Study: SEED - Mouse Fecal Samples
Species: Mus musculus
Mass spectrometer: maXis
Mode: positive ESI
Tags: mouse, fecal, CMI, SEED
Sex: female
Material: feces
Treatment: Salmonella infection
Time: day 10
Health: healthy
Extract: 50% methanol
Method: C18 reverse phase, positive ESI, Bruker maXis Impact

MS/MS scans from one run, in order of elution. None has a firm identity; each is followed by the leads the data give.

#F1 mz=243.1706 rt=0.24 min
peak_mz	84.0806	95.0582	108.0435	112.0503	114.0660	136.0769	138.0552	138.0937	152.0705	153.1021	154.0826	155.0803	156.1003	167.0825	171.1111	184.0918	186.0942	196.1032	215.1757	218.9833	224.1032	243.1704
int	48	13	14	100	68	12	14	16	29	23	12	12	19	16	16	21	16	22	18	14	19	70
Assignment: Neutral losses: CO to 215.1757. Fragments with one fitting formula: 153.1021 C8H13N2O+, 84.0806 C5H10N+. No formula scored well. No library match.

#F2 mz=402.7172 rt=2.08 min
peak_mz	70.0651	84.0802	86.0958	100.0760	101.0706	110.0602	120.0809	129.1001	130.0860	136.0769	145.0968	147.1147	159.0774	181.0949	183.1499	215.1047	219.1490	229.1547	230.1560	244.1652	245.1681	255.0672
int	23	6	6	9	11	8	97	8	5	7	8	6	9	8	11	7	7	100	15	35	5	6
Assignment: Fragments with one fitting formula: 145.0968 C6H13N2O2+, 130.0860 C6H12NO2+, 120.0809 C8H10N+, 110.0602 C6H8NO+, 101.0706 C4H9N2O+, 100.0760 C5H10NO+, 86.0958 C5H12N+, 84.0802 C5H10N+, 70.0651 C4H8N+. No formula scored well. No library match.

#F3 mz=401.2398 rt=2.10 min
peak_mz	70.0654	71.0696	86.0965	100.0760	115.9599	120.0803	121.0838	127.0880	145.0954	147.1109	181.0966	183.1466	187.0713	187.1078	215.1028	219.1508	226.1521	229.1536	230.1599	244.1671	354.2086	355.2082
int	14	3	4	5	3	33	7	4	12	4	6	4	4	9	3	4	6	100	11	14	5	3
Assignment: Likely formula C18H32N4O6 ([M+H]+, ion C18H33N4O6+).
Annotated peaks: 70.0654 C4H8N+; 100.0760 C5H10NO+; 120.0803 C8H10N+; 181.0966 C9H13N2O2+; 187.0713 C7H11N2O4+; 187.1078 C8H15N2O3+; 229.1536 C11H21N2O3+

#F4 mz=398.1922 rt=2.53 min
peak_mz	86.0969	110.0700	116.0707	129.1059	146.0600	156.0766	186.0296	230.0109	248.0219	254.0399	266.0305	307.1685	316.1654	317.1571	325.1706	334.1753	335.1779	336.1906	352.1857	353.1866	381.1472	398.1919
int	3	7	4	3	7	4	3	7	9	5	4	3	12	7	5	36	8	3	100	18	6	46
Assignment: Neutral losses: CH2O2 to 352.1857, CH2O2 + H2O to 334.1753. Formula candidates: C18H28N3O7+, score 0.54. The first would be C18H27N3O7 as [M+H]+. If C18H28N3O7+: fragment formulas: 352.1857 C17H26N3O5+, 334.1753 C17H24N3O4+, 316.1654 C17H22N3O3+, 254.0399 C9H8N3O6+, 156.0766 C6H10N3O2+, 146.0600 C9H8NO+, 116.0707 C5H10NO2+. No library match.

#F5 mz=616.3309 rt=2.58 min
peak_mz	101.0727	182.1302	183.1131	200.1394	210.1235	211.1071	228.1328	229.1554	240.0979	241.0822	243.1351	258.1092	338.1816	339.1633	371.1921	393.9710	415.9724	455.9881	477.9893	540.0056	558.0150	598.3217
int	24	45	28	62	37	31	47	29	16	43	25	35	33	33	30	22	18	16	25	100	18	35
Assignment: Likely formula C26H45N7O10 ([M+H]+, ion C26H46N7O10+).
Ranked candidates for C26H45N7O10 [M+H]+: CC(C)CC(NC(=O)C(CCC(=O)O)NC(=O)C(CCC(N)=O)NC(=O)C(NC(=O)C(N)CCC(N)=O)C(C)C)C(=O)O (in silico) 0.14; CCC(C)C(NC(=O)C(CCC(=O)O)NC(=O)C(CCC(N)=O)NC(=O)C(NC(=O)C(N)CCC(N)=O)C(C)C)C(=O)O (in silico) 0.04; other 0.82
Annotated peaks: 183.1131 C9H15N2O2+; 200.1394 C9H18N3O2+; 210.1235 C10H16N3O2+; 211.1071 C10H15N2O3+; 228.1328 C8H16N6O2+•; 229.1554 C11H21N2O3+; 240.0979 C10H14N3O4+; 243.1351 C12H15N6+; 598.3217 C26H44N7O9+ (loss of H2O)

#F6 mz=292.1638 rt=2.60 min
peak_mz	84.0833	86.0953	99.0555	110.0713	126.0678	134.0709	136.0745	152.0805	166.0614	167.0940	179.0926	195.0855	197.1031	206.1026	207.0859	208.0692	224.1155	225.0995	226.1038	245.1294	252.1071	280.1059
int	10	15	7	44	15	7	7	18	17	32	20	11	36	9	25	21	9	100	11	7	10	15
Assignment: Fragments with one fitting formula: 134.0709 C7H8N3+, 110.0713 C5H8N3+, 99.0555 C4H7N2O+. No formula scored well. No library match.

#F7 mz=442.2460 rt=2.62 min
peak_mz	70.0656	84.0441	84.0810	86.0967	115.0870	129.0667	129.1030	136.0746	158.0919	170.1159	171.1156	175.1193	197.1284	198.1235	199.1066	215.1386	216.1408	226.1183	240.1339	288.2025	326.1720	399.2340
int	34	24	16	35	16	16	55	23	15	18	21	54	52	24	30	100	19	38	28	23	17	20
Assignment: Fragments with one fitting formula: 158.0919 C6H12N3O2+, 115.0870 C5H11N2O+, 86.0967 C5H12N+, 84.0810 C5H10N+, 84.0441 C4H6NO+, 70.0656 C4H8N+. No formula scored well. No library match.

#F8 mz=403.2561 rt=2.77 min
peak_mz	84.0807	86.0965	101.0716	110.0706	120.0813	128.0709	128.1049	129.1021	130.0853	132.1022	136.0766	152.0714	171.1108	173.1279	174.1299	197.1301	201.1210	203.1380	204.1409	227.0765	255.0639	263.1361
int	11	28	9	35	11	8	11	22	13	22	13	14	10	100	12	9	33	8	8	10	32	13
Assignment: Likely formula C18H34N4O6 ([M+H]+, ion C18H35N4O6+). A better scan would help confirm this.
Annotated peaks: 84.0807 C5H10N+; 86.0965 C5H12N+; 101.0716 C4H9N2O+; 110.0706 C5H8N3+; 120.0813 C8H10N+; 128.0709 C6H10NO2+; 129.1021 C6H13N2O+; 130.0853 C6H12NO2+; 132.1022 C6H14NO2+; 152.0714 C8H10NO2+; 173.1279 C8H17N2O2+; 203.1380 C9H19N2O3+

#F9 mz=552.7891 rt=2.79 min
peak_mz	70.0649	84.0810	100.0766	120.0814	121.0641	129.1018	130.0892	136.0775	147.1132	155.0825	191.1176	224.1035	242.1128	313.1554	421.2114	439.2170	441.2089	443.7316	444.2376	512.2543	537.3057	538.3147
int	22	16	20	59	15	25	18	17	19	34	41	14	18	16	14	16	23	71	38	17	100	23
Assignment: Fragments with one fitting formula: 147.1132 C6H15N2O2+, 120.0814 C8H10N+, 84.0810 C5H10N+, 70.0649 C4H8N+. No formula scored well. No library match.

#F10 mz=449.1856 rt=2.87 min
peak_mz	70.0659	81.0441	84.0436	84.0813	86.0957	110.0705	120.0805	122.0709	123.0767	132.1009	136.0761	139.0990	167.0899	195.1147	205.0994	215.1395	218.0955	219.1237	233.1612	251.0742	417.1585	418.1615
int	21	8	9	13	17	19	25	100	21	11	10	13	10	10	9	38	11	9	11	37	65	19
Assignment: Ion formula probably C21H29N4O5S+.
Annotated peaks: 70.0659 C4H8N+; 81.0441 C4H5N2+; 84.0436 C4H6NO+; 84.0813 C5H10N+; 86.0957 C5H12N+; 110.0705 C5H8N3+; 120.0805 C8H10N+; 122.0709 C6H8N3+; 132.1009 C6H14NO2+; 136.0761 C8H10NO+; 205.0994 C8H17N2O2S+; 215.1395 C10H19N2O3+; 219.1237 C11H15N4O+; 233.1612 C9H21N4O3+; 251.0742 C13H15O3S+; 417.1585 C20H25N4O4S+ (loss of CH4O)

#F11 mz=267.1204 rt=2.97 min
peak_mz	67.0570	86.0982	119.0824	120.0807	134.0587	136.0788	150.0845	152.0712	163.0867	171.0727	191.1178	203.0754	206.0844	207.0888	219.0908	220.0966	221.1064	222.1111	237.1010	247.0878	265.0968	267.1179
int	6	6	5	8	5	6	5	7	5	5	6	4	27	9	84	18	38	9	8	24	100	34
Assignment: Ion formula probably C12H20NaO5+. Another ion of the same compound would help confirm this. Some main peaks are unassigned, so the spectrum may be mixed.

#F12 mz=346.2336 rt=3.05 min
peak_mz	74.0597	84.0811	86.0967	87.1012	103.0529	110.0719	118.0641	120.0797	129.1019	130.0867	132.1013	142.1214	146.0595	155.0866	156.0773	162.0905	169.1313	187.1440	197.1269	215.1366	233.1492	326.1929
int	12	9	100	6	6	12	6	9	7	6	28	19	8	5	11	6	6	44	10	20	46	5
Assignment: Tentatively Thr-Leu-Ile, CCC(C)C(NC(=O)C(CC(C)C)NC(=O)C(N)C(C)O)C(=O)O or a related isomer (C16H31N3O5, [M+H]+).
Annotated peaks: 74.0597 C3H8NO+; 84.0811 C5H10N+; 86.0967 C5H12N+; 110.0719 C5H8N3+; 118.0641 C8H8N+; 120.0797 C8H10N+; 129.1019 C6H13N2O+; 130.0867 C6H12NO2+; 132.1013 C6H14NO2+; 146.0595 C9H8NO+; 156.0773 C6H10N3O2+; 162.0905 C10H12NO+; 187.1440 C9H19N2O2+; 233.1492 C10H21N2O4+

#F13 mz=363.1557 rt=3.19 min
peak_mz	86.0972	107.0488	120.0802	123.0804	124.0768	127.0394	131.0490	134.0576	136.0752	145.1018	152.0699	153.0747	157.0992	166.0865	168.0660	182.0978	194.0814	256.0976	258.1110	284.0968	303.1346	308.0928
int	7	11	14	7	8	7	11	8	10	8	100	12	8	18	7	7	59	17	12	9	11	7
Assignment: Likely formula C18H22N2O6 ([M+H]+, ion C18H23N2O6+).
Annotated peaks: 86.0972 C5H12N+; 107.0488 C7H7O+; 120.0802 C8H10N+; 123.0804 C8H11O+; 127.0394 C6H7O3+; 131.0490 C9H7O+; 136.0752 C8H10NO+; 145.1018 C11H13+; 152.0699 C8H10NO2+; 166.0865 C9H12NO2+; 168.0660 C8H10NO3+; 194.0814 C10H12NO3+; 256.0976 C15H14NO3+; 303.1346 C16H19N2O4+ (loss of C2H4O2)

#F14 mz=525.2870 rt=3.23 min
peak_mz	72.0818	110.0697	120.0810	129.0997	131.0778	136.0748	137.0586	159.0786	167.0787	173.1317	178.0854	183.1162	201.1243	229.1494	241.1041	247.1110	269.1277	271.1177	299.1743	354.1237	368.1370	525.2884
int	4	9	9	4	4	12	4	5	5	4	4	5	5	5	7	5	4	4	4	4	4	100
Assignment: Fragments with one fitting formula: 173.1317 C13H17+, 120.0810 C8H10N+. No formula scored well. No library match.

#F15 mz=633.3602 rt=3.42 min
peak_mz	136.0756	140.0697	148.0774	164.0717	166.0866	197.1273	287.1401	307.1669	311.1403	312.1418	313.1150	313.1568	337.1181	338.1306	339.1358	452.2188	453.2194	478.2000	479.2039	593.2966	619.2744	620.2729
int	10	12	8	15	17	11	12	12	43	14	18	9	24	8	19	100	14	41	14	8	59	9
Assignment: Likely formula C31H48N6O8 ([M+H]+, ion C31H49N6O8+). Class: Polypeptides. A better scan would help confirm this.
Ranked candidates for C31H48N6O8 [M+H]+: CC(C)C(NC(=O)C(NC(=O)C(NC(=O)C1CCCN1C(=O)C(Cc1ccc(O)cc1)NC(=O)CN)C(C)C)C(C)C)C(=O)O (in silico) 0.18; other 0.82
Annotated peaks: 136.0756 C8H10NO+; 140.0697 C7H10NO2+; 166.0866 C9H12NO2+; 197.1273 C8H15N5O+•; 287.1401 C16H19N2O3+; 307.1669 C17H19N6+; 311.1403 C21H17N3+•; 313.1150 C12H17N4O6+; 338.1306 C10H20N5O8+; 339.1358 C20H15N6+; 452.2188 C27H32O6+•

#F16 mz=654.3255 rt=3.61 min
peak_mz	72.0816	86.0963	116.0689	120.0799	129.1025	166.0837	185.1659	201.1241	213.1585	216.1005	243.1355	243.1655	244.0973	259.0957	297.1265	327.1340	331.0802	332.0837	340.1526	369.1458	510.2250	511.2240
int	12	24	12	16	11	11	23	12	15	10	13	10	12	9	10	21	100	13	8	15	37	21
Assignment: Fragments with one fitting formula: 129.1025 C6H13N2O+, 86.0963 C5H12N+. No formula scored well. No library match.

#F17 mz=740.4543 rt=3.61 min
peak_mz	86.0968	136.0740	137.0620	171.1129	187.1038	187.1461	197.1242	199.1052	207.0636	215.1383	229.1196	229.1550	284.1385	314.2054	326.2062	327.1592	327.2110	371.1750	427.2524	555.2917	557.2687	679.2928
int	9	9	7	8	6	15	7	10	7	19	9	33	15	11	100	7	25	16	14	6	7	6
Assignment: Fragments with one fitting formula: 171.1129 C8H15N2O2+, 86.0968 C5H12N+. No formula scored well. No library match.

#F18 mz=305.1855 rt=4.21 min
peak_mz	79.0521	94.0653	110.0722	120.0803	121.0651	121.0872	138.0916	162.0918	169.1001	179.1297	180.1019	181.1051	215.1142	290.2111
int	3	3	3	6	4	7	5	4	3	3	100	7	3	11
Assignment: Formula candidates: C17H25N2O3+, score 0.72. The first would be C17H24N2O3 as [M+H]+. If C17H25N2O3+: fragment formulas: 180.1019 C10H14NO2+, 162.0918 C10H12NO+, 138.0916 C8H12NO+, 120.0803 C8H10N+. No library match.

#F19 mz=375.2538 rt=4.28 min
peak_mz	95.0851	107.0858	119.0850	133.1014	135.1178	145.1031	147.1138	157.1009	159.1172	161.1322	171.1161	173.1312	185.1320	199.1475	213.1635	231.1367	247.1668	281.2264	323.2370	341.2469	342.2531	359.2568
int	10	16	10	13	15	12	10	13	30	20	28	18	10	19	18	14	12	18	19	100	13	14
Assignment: Composition C23H35O4+; not identified further.

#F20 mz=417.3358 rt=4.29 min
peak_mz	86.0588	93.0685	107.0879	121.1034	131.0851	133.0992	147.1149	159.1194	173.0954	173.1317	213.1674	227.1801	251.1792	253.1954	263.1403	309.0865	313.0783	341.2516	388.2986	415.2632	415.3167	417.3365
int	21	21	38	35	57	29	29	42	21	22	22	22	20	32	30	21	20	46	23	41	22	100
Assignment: Composition C27H45O3+; not identified further.

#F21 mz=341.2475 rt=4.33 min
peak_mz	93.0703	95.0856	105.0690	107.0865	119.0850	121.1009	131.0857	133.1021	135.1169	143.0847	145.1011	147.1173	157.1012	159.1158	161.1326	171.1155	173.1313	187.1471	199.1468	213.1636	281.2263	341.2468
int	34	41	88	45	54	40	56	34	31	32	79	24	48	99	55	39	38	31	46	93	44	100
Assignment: Likely formula C23H36O4 ([M+H-2H2O]+, ion C23H33O2+). Class: Steroids and steroid derivatives.
Annotated peaks: 93.0703 C7H9+; 95.0856 C7H11+; 105.0690 C8H9+; 119.0850 C9H11+; 121.1009 C9H13+; 131.0857 C10H11+; 133.1021 C10H13+; 135.1169 C10H15+; 143.0847 C11H11+; 145.1011 C11H13+; 147.1173 C11H15+; 157.1012 C12H13+; 159.1158 C12H15+; 161.1326 C12H17+; 187.1471 C14H19+; 213.1636 C16H21+; 281.2263 C21H29+ (loss of C2H4O2); 341.2468 precursor

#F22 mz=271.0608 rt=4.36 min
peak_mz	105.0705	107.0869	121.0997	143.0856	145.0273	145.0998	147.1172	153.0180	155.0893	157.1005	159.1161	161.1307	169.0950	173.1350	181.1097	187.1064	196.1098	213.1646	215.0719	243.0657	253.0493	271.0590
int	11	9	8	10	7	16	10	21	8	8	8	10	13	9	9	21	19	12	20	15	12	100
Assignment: Ion formula probably C15H11O5+.
